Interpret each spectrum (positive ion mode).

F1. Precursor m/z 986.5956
133.1013 : 999 "C10H13+", 485.2899 : 390 "C29H41O6+"
149.0960 : 290 "C10H13O+", 171.1014 : 173 "C9H15O3+"
189.1122 : 149 "C9H17O4+", 91.0548 : 143 "C7H7+ benzyl/tropylium"
337.2009 : 123 "C19H29O5+", 153.0910 : 103 "C9H13O2+"
104.1074 : 94 "C5H14NO+", 111.0807 : 87 "C7H11O+"
85.0654 : 82 "C5H9O+", 127.0754 : 66 "C7H11O2+"
486.2938 : 63, 134.1047 : 49
Interpretation: [2M+NH4]+ of C29H40O6, probably CCCc1ccc(C2OC(C(O)CO)C3OC(c4ccc(CCC)cc4)OC(CCC)C3O2)cc1. This ion alone may not settle the call. Retention 1.5 min.

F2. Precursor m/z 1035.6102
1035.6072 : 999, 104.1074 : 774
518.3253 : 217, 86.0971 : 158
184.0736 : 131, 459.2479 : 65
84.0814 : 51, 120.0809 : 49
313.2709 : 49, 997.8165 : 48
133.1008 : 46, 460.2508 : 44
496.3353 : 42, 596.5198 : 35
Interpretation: Fragments with one fitting formula: 133.1008 C10H13+, 120.0809 C8H10N+, 104.1074 C5H14NO+, 86.0971 C5H12N+, 84.0814 C5H10N+. Commonly read as 104.1074 (choline), though other structures fit. No formula scored well. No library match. Retention 1.5 min.

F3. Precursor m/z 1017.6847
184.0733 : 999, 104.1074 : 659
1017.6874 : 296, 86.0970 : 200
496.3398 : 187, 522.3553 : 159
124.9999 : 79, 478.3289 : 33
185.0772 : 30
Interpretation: Fragments with one fitting formula: 104.1074 C5H14NO+, 86.0970 C5H12N+. Commonly read as 104.1074 (choline), though other structures fit. No formula scored well. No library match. Retention 1.5 min.

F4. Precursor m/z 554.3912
184.0733 : 999 "C5H15NO4P+", 496.3397 : 783 "C24H51NO7P+ (loss of C2H6N2)"
104.1074 : 775 "C5H14NO+", 86.0970 : 216 "C5H12N+"
497.3434 : 115, 124.9999 : 90 "C2H6O4P+"
478.3293 : 72 "C24H49NO6P+ (loss of C2H8N2O)", 60.0816 : 53 "C3H10N+"
71.0611 : 45 "C3H7N2+"
Interpretation: C26H57N3O7P+; most likely C26H53N2O7P as [M+NH4]+. No structure assigned. Retention 1.5 min.

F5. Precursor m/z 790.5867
89.0602 : 999 "C4H9O2+", 133.0860 : 507 "C6H13O3+"
591.3579 : 314 "C26H55O14+", 790.5878 : 314 "C39H84NO14+ precursor"
177.1119 : 146 "C8H17O4+", 87.0446 : 122 "C4H7O2+"
592.3626 : 51, 59.0611 : 44
104.1074 : 40, 221.1389 : 37
131.0706 : 33, 73.0654 : 32
134.0895 : 30
Interpretation: C39H84NO14+; most likely C39H80O14 as [M+NH4]+. No structure assigned. Retention 1.5 min.
Structure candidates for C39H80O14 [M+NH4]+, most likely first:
30% CCCCCCCCCCCCCOCCOCCOCCOCCOCCOCCOCCOCCOCCOCCOCCOCCOCCO
4% CCCCCCCCCCCC(C)OCCOCCOCCOCCOCCOCCOCCOCCOCCOCCOCCOCCOCCO (in silico)
4% CC(C)CCCCCCCCCCOCCOCCOCCOCCOCCOCCOCCOCCOCCOCCOCCOCCOCCO
62% not listed

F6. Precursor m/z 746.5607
89.0603 : 999 "C4H9O2+", 133.0860 : 471 "C6H13O3+"
547.3330 : 336 "C24H51O13+", 746.5615 : 284 "C37H80NO13+ precursor"
177.1123 : 142 "C8H17O4+", 59.0612 : 124
87.0446 : 107 "C4H7O2+", 548.3365 : 64
74.0972 : 44
Interpretation: Tentative composition C37H80NO13+. Class: Organooxygen compounds. Retention 1.5 min.
Structure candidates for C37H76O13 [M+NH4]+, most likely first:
16% CCCCCCCCCCCCCOCCOCCOCCOCCOCCOCCOCCOCCOCCOCCOCCOCCO
6% CCCCCCCCCCCC(C)OCCOCCOCCOCCOCCOCCOCCOCCOCCOCCOCCOCCO (in silico)
78% not listed

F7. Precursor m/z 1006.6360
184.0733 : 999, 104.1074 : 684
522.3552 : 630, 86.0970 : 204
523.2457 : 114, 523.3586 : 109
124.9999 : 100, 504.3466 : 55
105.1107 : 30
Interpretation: Fragments with one fitting formula: 104.1074 C5H14NO+, 86.0970 C5H12N+. Commonly read as 104.1074 (choline), though other structures fit. No formula scored well. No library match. Retention 1.5 min.

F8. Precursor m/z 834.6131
89.0602 : 999 "C4H9O2+", 133.0860 : 493 "C6H13O3+"
635.3838 : 269 "C28H59O15+", 104.1074 : 258
834.6137 : 242 "C41H88NO15+ precursor", 184.0734 : 221 "C9H12O4+•"
177.1119 : 151 "C8H17O4+", 87.0445 : 144 "C4H7O2+"
507.2726 : 127, 86.0970 : 76
496.3361 : 34, 59.0611 : 32
Interpretation: Tentative composition C41H88NO15+. A better scan would help confirm this. Retention 1.5 min.

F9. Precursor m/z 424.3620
239.1486 : 999 "C10H23O6+", 89.0602 : 967
133.0860 : 498, 88.1127 : 83
177.1120 : 70, 240.1520 : 67
407.3371 : 45 "C22H47O6+ (loss of NH3)", 151.0962 : 40 "C6H15O4+"
195.1222 : 30
Interpretation: [M+NH4]+ of C22H46O6; probably Laureth-5, CCCCCCCCCCCCOCCOCCOCCOCCOCCO or a near isomer. Class: Organooxygen compounds. Retention 1.6 min.
Structure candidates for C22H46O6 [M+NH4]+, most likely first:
49% Laureth-5, CCCCCCCCCCCCOCCOCCOCCOCCOCCO
17% CCCCCCCCCCC(C)OCCOCCOCCOCCOCCO
9% CCCCCCCCCC(CC)OCCOCCOCCOCCOCCO
4% CCCCCCCC(CCCC)OCCOCCOCCOCCOCCO
21% not listed

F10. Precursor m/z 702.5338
89.0602 : 999 "C4H9O2+", 133.0860 : 510 "C6H13O3+"
503.3059 : 415 "C22H47O12+", 702.5349 : 258 "C35H76NO12+ precursor"
177.1120 : 154 "C8H17O4+", 87.0445 : 101 "C4H7O2+"
504.3085 : 59, 221.1388 : 38
131.0705 : 32
Interpretation: C35H76NO12+; most likely C35H72O12 as [M+NH4]+. No structure assigned. Class: Organooxygen compounds. Retention 1.6 min.
Structure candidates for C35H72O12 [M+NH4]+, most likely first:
46% CCCCCCCCCCCCCOCCOCCOCCOCCOCCOCCOCCOCCOCCOCCOCCO
4% CC(C)CCCCCCCCCCOCCOCCOCCOCCOCCOCCOCCOCCOCCOCCOCCO
50% not listed

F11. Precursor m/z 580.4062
184.0732 : 999 "C5H15NO4P+", 104.1074 : 812 "C5H14NO+"
522.3552 : 625 "C26H53NO7P+ (loss of C2H6N2)", 86.0970 : 224 "C5H12N+"
523.3591 : 96, 124.9999 : 88 "C2H6O4P+"
504.3445 : 62 "C26H51NO6P+ (loss of C2H8N2O)", 60.0816 : 57 "C3H10N+"
Interpretation: Tentative composition C28H59N3O7P+. Retention 1.6 min.

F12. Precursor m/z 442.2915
271.2263 : 999 "C16H31O3+", 59.0612 : 253
71.0862 : 162 "C5H11+", 57.0707 : 146 "C4H9+"
289.2154 : 135, 88.1126 : 122
95.0861 : 113 "C7H11+", 85.1017 : 94 "C6H13+"
321.2421 : 87, 81.0704 : 84 "C6H9+"
272.2290 : 82, 379.2252 : 79 "C18H36O6P+ (loss of C2H9NO)"
119.0856 : 76 "C9H11+", 67.0548 : 73 "C5H7+"
Interpretation: C20H45NO7P+; most likely C20H41O7P as [M+NH4]+. No structure assigned. Class: Glycerophospholipids. Retention 1.6 min.
Structure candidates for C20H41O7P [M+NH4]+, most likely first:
15% CCCCCCCCCCCCC(=O)OCC(O)COP(=O)(OCC)OCC (in silico)
85% not listed

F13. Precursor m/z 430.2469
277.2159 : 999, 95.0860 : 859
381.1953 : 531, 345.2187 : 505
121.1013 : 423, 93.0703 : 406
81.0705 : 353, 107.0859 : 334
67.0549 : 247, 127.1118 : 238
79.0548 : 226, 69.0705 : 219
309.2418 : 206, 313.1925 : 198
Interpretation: Fragments with one fitting formula: 121.1013 C9H13+, 107.0859 C8H11+, 95.0860 C7H11+, 93.0703 C7H9+, 81.0705 C6H9+, 79.0548 C6H7+, 69.0705 C5H9+, 67.0549 C5H7+. No formula scored well. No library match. Retention 1.6 min.

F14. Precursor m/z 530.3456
133.1012 : 999 "C10H13+", 149.0959 : 268 "C10H13O+"
189.1120 : 199 "C9H17O4+", 485.2893 : 173 "C29H41O6+ (loss of C2H7N)"
171.1015 : 156 "C9H15O3+", 91.0547 : 105 "C7H7+"
85.0653 : 101 "C5H9O+", 153.0909 : 91 "C9H13O2+"
337.2001 : 83 "C19H29O5+", 127.0755 : 67 "C7H11O2+"
111.0805 : 64 "C7H11O+", 134.1046 : 52
530.3484 : 51 "C31H48NO6+ precursor", 69.0706 : 46 "C5H9+"
Interpretation: C31H48NO6+; most likely C31H44O6 as [M+NH4]+. No structure assigned. Class: Benzene and substituted derivatives. Retention 1.6 min.

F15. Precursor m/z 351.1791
147.0804 : 999 "C10H11O+", 155.0105 : 251
95.0860 : 230 "C7H11+", 59.0611 : 227
81.0705 : 193 "C6H9+", 319.2264 : 172
69.0705 : 172 "C5H9+", 263.2357 : 166
74.0970 : 161, 67.0550 : 139 "C5H7+"
83.0861 : 117 "C6H11+", 109.1015 : 112 "C8H13+"
97.1017 : 111 "C7H13+", 57.0706 : 108 "C4H9+"
Interpretation: Tentative composition C17H28NaO6+. This spectrum alone may not be enough to confirm it. Retention 1.6 min.

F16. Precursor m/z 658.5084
89.0602 : 999 "C4H9O2+", 133.0860 : 502 "C6H13O3+"
459.2798 : 462 "C20H43O11+", 658.5101 : 222 "C33H72NO11+ precursor"
177.1122 : 133 "C8H17O4+", 87.0446 : 67 "C4H7O2+"
460.2835 : 63, 221.1381 : 36
131.0701 : 30
Interpretation: C33H72NO11+; most likely C33H68O11 as [M+NH4]+. No structure assigned. Class: Organooxygen compounds. Retention 1.6 min.
Structure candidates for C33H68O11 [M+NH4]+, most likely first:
23% C13-Alcohol-10-ethoxylate, CCCCCCCCCCCCCOCCOCCOCCOCCOCCOCCOCCOCCOCCOCCO
20% CCCCCCCCCCCC(C)OCCOCCOCCOCCOCCOCCOCCOCCOCCOCCO
5% CC(C)CCCCCCCCCCOCCOCCOCCOCCOCCOCCOCCOCCOCCOCCO
52% not listed

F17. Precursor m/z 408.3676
195.1228 : 999 "C8H19O5+", 89.0602 : 584
59.0611 : 275, 133.0857 : 248
363.3103 : 186 "C20H43O5+ (loss of C2H7N)", 239.1481 : 140
196.1259 : 44, 88.1124 : 36
74.0971 : 36, 71.0863 : 36
172.1161 : 35, 177.1127 : 34
67.0551 : 34, 57.0707 : 34
Interpretation: C22H50NO5+; most likely C22H46O5 as [M+NH4]+. No structure assigned. Class: Organooxygen compounds. Retention 1.6 min.
Structure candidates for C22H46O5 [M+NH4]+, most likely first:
21% 2-[2-[2-(2-tetradecoxyethoxy)ethoxy]ethoxy]ethanol, CCCCCCCCCCCCCCOCCOCCOCCOCCO
3% CCCCCCCCCCCCC(C)OCCOCCOCCOCCO (in silico)
76% not listed

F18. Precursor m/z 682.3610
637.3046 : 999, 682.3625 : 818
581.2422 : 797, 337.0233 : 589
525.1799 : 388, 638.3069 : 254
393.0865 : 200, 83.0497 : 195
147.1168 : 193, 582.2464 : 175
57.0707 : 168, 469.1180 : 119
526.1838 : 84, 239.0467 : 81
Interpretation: Mass differences fit C2H7N to 637.3046. Fragments with one fitting formula: 147.1168 C11H15+, 83.0497 C5H7O+, 57.0707 C4H9+. No formula scored well. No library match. Retention 1.6 min.

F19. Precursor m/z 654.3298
637.3046 : 999 "C33H51O8P2+ (loss of NH3)", 581.2422 : 685 "C29H43O8P2+ (loss of C4H11N)"
337.0232 : 526 "C11H15O8P2+", 525.1800 : 368 "C25H35O8P2+"
638.3082 : 285, 147.1167 : 219 "C11H15+"
393.0858 : 211 "C15H23O8P2+", 83.0497 : 200 "C5H7O+"
582.2456 : 160, 57.0707 : 150 "C4H9+"
469.1174 : 101 "C21H27O8P2+", 239.0464 : 84 "C11H12O4P+"
526.1835 : 66, 338.0268 : 40
Interpretation: Tentatively CC(C)(C)c1ccc(OP2(=O)OCC3(CO2)COP(=O)(Oc2ccc(C(C)(C)C)cc2C(C)(C)C)OC3)c(C(C)(C)C)c1 (C33H50O8P2, [M+NH4]+). Retention 1.6 min.
Structure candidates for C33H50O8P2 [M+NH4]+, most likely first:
64% CC(C)(C)c1ccc(OP2(=O)OCC3(CO2)COP(=O)(Oc2ccc(C(C)(C)C)cc2C(C)(C)C)OC3)c(C(C)(C)C)c1
36% not listed

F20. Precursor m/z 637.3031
581.2419 : 999 "C29H43O8P2+ (loss of C4H8)", 337.0229 : 955 "C11H15O8P2+"
637.3044 : 932 "C33H51O8P2+ precursor", 525.1797 : 627 "C25H35O8P2+"
83.0497 : 507 "C5H7O+", 393.0856 : 489 "C15H23O8P2+"
147.1166 : 446 "C11H15+", 57.0706 : 305 "C4H9+"
469.1172 : 205 "C21H27O8P2+", 582.2458 : 180
239.0463 : 158, 526.1829 : 101
175.0152 : 92 "C6H8O4P+", 141.0697 : 92 "C11H9+"
Interpretation: Tentative composition C33H51O8P2+. Retention 1.6 min.

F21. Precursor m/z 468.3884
89.0602 : 999, 283.1748 : 519 "C12H27O7+"
133.0860 : 466, 451.3627 : 356 "C24H51O7+ (loss of NH3)"
71.0862 : 191 "C5H11+", 57.0707 : 138 "C4H9+"
177.1121 : 108, 85.1017 : 100 "C6H13+"
59.0612 : 74, 452.3692 : 73
468.3860 : 67 "C24H54NO7+ precursor", 88.1125 : 49
69.0705 : 37, 73.0655 : 36
Interpretation: Tentatively Hexaethylene glycol monododecyl ether, CCCCCCCCCCCCOCCOCCOCCOCCOCCOCCO or a related isomer (C24H50O7, [M+NH4]+). Class: Organooxygen compounds. Retention 1.6 min.
Structure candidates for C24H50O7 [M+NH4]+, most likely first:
64% Hexaethylene glycol monododecyl ether, CCCCCCCCCCCCOCCOCCOCCOCCOCCOCCO
36% not listed

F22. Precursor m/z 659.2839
659.2866 : 999 "C33H50NaO8P2+ precursor", 89.0602 : 660
459.2801 : 329, 133.0860 : 320
177.1119 : 89, 460.2854 : 71
641.3138 : 48, 87.0447 : 47 "C4H7O2+"
Interpretation: Tentatively CC(C)(C)c1ccc(OP2(=O)OCC3(CO2)COP(=O)(Oc2ccc(C(C)(C)C)cc2C(C)(C)C)OC3)c(C(C)(C)C)c1 (C33H50O8P2, [M+Na]+). This ion alone may not settle the call. Retention 1.7 min.

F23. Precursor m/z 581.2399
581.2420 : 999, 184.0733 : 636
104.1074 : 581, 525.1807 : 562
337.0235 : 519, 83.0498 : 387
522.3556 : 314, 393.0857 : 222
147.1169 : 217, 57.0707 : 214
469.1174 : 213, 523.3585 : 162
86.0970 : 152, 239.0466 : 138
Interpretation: Mass differences fit C4H8 to 525.1807. Fragments with one fitting formula: 147.1169 C11H15+, 104.1074 C5H14NO+, 86.0970 C5H12N+, 83.0498 C5H7O+, 57.0707 C4H9+. Commonly read as 104.1074 (choline), though other structures fit. No formula scored well. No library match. Retention 1.7 min.

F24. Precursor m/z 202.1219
202.1225 : 999 "C13H16NO+ precursor", 174.0912 : 418 "C11H12NO+ (loss of C2H4)"
175.0949 : 30, 57.0707 : 17 "C4H9+"
173.0835 : 16
Interpretation: Tentatively 6-ethoxy-2,4-dimethylquinoline, CCOc1ccc2nc(C)cc(C)c2c1 (C13H15NO, [M+H]+). Retention 1.7 min.
Structure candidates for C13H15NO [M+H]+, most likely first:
66% 6-ethoxy-2,4-dimethylquinoline, CCOc1ccc2nc(C)cc(C)c2c1
34% not listed

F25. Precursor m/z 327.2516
57.0707 : 999 "C4H9+", 327.2534 : 729 "C19H35O4+ precursor"
127.1118 : 552 "C8H15O+", 109.1015 : 230 "C8H13+"
67.0549 : 128 "C5H7+", 81.0705 : 52 "C6H9+"
59.0498 : 37, 95.0860 : 37
128.1152 : 34
Interpretation: Tentative composition C19H35O4+. Retention 1.7 min.

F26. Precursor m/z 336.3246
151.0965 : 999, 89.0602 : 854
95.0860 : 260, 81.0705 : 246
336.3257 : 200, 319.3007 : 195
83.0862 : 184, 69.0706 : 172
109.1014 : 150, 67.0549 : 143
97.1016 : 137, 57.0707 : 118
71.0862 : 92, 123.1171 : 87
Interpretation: Tentative composition C22H42NO+. A better scan would help confirm this. Some main peaks are unassigned, so the spectrum may be mixed. Retention 1.7 min.

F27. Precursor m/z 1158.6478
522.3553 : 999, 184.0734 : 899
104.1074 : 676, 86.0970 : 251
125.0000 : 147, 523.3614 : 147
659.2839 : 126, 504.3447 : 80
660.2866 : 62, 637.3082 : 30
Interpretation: Fragments with one fitting formula: 104.1074 C5H14NO+, 86.0970 C5H12N+. Commonly read as 104.1074 (choline), though other structures fit. No formula scored well. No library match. Retention 1.7 min.

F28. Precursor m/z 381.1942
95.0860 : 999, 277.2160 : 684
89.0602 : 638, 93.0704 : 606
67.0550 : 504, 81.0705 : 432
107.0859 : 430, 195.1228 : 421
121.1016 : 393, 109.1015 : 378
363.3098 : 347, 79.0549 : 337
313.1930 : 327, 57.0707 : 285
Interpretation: Fragments with one fitting formula: 121.1016 C9H13+, 109.1015 C8H13+, 107.0859 C8H11+, 95.0860 C7H11+, 93.0704 C7H9+, 89.0602 C4H9O2+, 81.0705 C6H9+, 79.0549 C6H7+, 67.0550 C5H7+, 57.0707 C4H9+. Commonly read as 89.0602 (polyethylene glycol unit), though other structures fit. No formula scored well. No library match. Retention 1.7 min.

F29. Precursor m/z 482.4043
89.0602 : 999, 104.1074 : 877
283.1750 : 804 "C12H27O7+", 133.0860 : 441
86.0970 : 172, 184.0733 : 169
177.1120 : 126, 125.0000 : 82
284.1784 : 68, 60.0816 : 46
465.3780 : 41 "C25H53O7+ (loss of NH3)", 71.0862 : 40 "C5H11+"
57.0707 : 32, 195.1237 : 31
Interpretation: Tentative composition C25H56NO7+. Retention 1.7 min.

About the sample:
Sample origin: Homo sapiens
Preparation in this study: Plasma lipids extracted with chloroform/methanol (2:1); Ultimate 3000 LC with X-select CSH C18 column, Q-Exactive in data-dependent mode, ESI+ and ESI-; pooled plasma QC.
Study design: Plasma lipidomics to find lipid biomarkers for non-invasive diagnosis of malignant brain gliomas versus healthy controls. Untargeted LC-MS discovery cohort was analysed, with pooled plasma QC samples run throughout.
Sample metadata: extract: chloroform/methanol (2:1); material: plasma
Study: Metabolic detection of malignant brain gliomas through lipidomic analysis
